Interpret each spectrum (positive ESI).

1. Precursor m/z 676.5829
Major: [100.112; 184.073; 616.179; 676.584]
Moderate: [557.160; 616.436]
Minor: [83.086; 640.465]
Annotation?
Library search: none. No formula scored well. Fragments with one fitting formula: 100.112 C6H14N+, 83.086 C6H11+. It comes off at 140 s.

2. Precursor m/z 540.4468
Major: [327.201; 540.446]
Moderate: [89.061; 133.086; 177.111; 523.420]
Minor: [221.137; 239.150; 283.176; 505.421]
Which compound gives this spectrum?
Ion C28H62NO8+, likely [M+NH4]+ of C28H58O8; structure open. Estimated probability 0.87. It comes off at 141 s.
Assigned peaks: m/z 540.446 C28H62NO8+ (precursor); m/z 523.420 C28H59O8+ loss of NH3; m/z 327.201 C14H31O8+; m/z 283.176 C12H27O7+
Structure candidates for C28H58O8 [M+NH4]+, most likely first: CCCCCCCCCCCCCCOCCOCCOCCOCCOCCOCCOCCO: 0.26; CCCCCCCCCCCCC(C)OCCOCCOCCOCCOCCOCCOCCO (in silico): 0.06; not listed: 0.68

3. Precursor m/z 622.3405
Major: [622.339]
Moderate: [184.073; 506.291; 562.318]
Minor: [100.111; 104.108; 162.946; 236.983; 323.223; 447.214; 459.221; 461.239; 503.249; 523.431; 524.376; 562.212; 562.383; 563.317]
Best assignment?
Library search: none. No formula scored well. Precursor loses C2H4O2 to 562.318. Fragments with one fitting formula: 104.108 C5H14NO+, 100.111 C6H14N+. Often a marker: 104.108 (choline); isomers are possible. It comes off at 145 s.

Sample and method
Source: Homo sapiens
This injection: clinical group: scleroderma, low risk of PAH; method: reversed-phase LC-MS, positive mode, QTOF; material: plasma; treatment: peak exercise
Project: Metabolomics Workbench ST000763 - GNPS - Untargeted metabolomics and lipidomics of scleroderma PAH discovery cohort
